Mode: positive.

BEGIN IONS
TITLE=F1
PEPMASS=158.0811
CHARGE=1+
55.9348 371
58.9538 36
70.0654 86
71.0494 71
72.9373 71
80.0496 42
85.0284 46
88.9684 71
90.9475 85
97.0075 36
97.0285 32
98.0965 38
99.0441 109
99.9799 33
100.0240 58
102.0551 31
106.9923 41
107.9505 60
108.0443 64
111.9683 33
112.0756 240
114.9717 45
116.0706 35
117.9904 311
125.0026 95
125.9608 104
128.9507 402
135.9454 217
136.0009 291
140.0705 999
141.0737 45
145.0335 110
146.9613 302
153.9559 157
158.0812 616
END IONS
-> Tentative composition C7H12NO3+. Some main peaks are unassigned, so the spectrum may be mixed. Observed at 0.5 min.

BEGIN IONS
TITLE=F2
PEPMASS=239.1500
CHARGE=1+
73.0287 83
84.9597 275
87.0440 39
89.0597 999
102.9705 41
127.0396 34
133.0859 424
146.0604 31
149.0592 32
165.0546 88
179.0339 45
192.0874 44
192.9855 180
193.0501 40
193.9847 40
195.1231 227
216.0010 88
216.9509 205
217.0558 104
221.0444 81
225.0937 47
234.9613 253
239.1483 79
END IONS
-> Likely pentaethylene glycol, OCCOCCOCCOCCOCCO or a close isomer (C10H22O6, [M+H]+). (p = 0.79). Observed at 0.6 min.
Chance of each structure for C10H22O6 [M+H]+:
pentaethylene glycol, OCCOCCOCCOCCOCCO: 42%
something else: 58%
Peaks:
239.1483 precursor
195.1231 C8H19O5+ (C2H4O lost)
133.0859 C6H13O3+
89.0597 C4H9O2+
73.0287 C3H5O2+

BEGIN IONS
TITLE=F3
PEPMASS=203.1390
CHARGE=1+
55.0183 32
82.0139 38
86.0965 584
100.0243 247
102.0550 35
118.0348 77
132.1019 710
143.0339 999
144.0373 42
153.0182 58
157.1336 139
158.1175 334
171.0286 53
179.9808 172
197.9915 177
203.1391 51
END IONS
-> Likely formula C9H18N2O3 ([M+H]+, ion C9H19N2O3+). Likely class: Carboxylic acids and derivatives. (p = 0.84). Observed at 0.6 min.
Chance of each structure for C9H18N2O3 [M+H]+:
Ala-Ile, CCC(C)C(NC(=O)C(C)N)C(=O)O: 20%
Ala-Leu, CC(C)CC(NC(=O)C(C)N)C(=O)O: 20%
something else: 60%
Peaks:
203.1391 precursor
158.1175 C8H16NO2+ (CH3NO lost)
157.1336 C8H17N2O+ (CH2O2 lost)
132.1019 C6H14NO2+ (C3H5NO lost)
86.0965 C5H12N+

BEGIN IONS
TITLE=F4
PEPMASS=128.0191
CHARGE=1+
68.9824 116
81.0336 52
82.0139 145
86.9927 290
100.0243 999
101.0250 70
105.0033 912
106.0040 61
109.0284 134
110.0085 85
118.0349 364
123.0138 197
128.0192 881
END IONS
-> Probably not a sample metabolite as such: magnesium adduct ion, MgC3H6NO3+. (p = 0.73). Observed at 0.6 min.

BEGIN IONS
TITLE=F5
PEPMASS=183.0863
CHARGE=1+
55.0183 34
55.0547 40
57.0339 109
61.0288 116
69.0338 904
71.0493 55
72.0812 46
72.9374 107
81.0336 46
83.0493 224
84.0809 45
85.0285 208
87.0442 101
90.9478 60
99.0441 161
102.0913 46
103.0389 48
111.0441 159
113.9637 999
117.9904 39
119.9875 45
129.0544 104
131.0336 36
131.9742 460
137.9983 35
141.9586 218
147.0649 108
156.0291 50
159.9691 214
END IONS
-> Likely formula C6H14O6 ([M+H]+, ion C6H15O6+). (p = 0.99). Observed at 0.6 min.
Chance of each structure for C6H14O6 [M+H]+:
Mannitol, OCC(O)C(O)C(O)C(O)CO: 40%
something else: 60%
Peaks:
147.0649 C6H11O4+ (2 H2O lost)
129.0544 C6H9O3+ (3 H2O lost)
111.0441 C6H7O2+ (H8O4 lost)
103.0389 C4H7O3+ (C2H8O3 lost)
99.0441 C5H7O2+ (CH8O4 lost)
87.0442 C4H7O2+ (C2H8O4 lost)
85.0285 C4H5O2+ (C2H10O4 lost)
83.0493 C5H7O+
81.0336 C5H5O+
71.0493 C4H7O+
69.0338 C4H5O+
61.0288 C2H5O2+
57.0339 C3H5O+
55.0547 C4H7+

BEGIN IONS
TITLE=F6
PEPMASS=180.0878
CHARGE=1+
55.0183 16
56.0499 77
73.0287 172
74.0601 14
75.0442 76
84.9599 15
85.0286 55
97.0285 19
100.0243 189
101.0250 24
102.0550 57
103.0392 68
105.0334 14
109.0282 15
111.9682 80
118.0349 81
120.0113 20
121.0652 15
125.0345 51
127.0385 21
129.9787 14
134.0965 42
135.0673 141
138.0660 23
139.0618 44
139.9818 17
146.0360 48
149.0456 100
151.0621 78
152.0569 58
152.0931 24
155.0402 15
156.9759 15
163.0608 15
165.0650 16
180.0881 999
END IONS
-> Tentative composition C7H10N5O+. A better scan would help confirm this. Observed at 0.6 min.

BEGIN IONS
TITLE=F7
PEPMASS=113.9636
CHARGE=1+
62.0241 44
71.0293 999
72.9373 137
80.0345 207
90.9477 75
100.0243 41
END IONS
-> Probably not a sample metabolite as such: iron adduct ion, FeC2H4NO+. A better scan would help confirm this. (p = 0.95). Observed at 0.6 min.

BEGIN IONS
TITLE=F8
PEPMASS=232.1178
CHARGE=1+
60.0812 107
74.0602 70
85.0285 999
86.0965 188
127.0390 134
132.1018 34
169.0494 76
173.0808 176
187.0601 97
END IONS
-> Likely formula C10H17NO5 ([M+H]+, ion C10H18NO5+). (p = 0.71). Observed at 0.6 min.
Peaks:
187.0601 C8H11O5+ (C2H7N lost)
173.0808 C8H13O4+ (C2H5NO lost)
169.0494 C8H9O4+ (C2H9NO lost)
127.0390 C6H7O3+
86.0965 C5H12N+
85.0285 C4H5O2+
74.0602 C3H8NO+
60.0812 C3H10N+

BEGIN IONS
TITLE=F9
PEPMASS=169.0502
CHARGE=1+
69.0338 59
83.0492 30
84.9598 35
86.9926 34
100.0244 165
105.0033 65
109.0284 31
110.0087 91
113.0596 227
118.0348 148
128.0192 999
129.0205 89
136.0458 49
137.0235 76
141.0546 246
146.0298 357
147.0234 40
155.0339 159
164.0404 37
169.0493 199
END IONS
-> Tentative composition C8H9O4+. A better scan would help confirm this. Some main peaks are unassigned, so the spectrum may be mixed. Observed at 0.6 min.

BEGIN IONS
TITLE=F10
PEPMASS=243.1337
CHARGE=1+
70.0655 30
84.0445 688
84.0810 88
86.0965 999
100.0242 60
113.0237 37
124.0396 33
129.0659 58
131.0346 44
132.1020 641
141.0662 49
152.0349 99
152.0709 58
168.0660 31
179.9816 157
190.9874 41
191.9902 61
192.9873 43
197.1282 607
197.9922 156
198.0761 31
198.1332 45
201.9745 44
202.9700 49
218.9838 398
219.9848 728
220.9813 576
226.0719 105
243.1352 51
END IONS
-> Likely formula C11H18N2O4 ([M+H]+, ion C11H19N2O4+). Likely class: Carboxylic acids and derivatives. (p = 0.81). Observed at 0.7 min.
Chance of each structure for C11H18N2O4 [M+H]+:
Pyroglutamylleucine, CC(C)CC(NC(=O)C1CCC(=O)N1)C(=O)O: 14%
PyroglutamylIsoleucine, CCC(C)C(NC(=O)C1CCC(=O)N1)C(=O)O: 5%
something else: 81%
Peaks:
243.1352 precursor
197.1282 C10H17N2O2+ (CH2O2 lost)
152.0709 C8H10NO2+ (C3H9NO2 lost)
141.0662 C6H9N2O2+
132.1020 C6H14NO2+
131.0346 C5H7O4+
129.0659 C5H9N2O2+
86.0965 C5H12N+
84.0810 C5H10N+
84.0445 C4H6NO+

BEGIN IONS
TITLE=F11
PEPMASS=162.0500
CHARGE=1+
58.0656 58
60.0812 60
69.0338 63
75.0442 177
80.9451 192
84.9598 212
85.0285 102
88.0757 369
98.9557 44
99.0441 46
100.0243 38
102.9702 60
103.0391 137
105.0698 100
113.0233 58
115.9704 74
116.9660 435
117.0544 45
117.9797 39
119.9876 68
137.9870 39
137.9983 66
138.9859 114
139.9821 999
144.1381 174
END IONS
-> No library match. No confident formula. Observed at 0.7 min.

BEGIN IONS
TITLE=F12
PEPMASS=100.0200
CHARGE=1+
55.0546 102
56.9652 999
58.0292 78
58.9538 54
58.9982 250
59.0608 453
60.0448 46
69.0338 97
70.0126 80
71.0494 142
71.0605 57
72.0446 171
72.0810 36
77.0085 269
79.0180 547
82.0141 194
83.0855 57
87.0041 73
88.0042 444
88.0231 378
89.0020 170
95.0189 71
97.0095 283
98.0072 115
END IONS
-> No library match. No confident formula. Observed at 0.7 min.

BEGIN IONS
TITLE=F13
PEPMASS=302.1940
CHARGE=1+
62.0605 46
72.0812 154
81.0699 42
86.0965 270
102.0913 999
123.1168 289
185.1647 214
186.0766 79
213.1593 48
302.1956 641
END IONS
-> Tentative composition C15H28NO5+. (p = 0.74). Observed at 0.7 min.
Chance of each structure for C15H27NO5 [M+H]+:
CC1(C)CC(OC(=O)CCC(=O)O)CC(C)(C)N1CCO: 18%
CCON1C(C)(C)CC(OC(=O)CCC(=O)O)CC1(C)C: 5%
something else: 77%
Peaks:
302.1956 precursor
186.0766 C8H12NO4+
123.1168 C9H15+
102.0913 C5H12NO+
86.0965 C5H12N+
81.0699 C6H9+
72.0812 C4H10N+
62.0605 C2H8NO+

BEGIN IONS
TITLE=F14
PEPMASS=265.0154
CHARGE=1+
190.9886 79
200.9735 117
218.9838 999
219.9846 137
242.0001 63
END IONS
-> Likely metal adduct ion. (p = 0.66). Observed at 0.7 min.

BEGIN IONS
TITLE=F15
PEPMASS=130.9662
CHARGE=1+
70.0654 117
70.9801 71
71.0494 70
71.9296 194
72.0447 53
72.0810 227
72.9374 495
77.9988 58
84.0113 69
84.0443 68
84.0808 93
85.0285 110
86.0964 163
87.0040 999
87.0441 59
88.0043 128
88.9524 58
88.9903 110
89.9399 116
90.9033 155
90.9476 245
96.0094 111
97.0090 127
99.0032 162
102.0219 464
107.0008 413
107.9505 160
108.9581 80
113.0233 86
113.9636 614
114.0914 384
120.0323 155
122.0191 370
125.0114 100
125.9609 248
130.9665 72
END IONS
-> Probably not a sample metabolite as such: iron adduct ion, FeC2H5NO2+. A better scan would help confirm this. (p = 0.95). Observed at 0.7 min.

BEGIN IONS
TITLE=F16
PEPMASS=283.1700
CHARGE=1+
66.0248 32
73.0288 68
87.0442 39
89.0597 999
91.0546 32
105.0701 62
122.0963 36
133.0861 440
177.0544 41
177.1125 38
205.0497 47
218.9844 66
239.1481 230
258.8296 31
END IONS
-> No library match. No confident formula. Small ions: 133.0861 C6H13O3+, 105.0701 C8H9+, 89.0597 C4H9O2+, 73.0288 C3H5O2+. Often a marker: 133.0861 (polyethylene glycol unit), 89.0597 (polyethylene glycol unit); isomers are possible. Observed at 0.7 min.

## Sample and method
Source given for the study: environmental samples
Instrument: Q Exactive
Study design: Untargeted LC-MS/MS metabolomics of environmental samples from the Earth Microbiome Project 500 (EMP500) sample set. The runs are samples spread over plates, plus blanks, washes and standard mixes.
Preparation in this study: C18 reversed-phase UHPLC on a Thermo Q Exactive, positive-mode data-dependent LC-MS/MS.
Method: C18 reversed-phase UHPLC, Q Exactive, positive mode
Project: EMP 500 Metabolomics
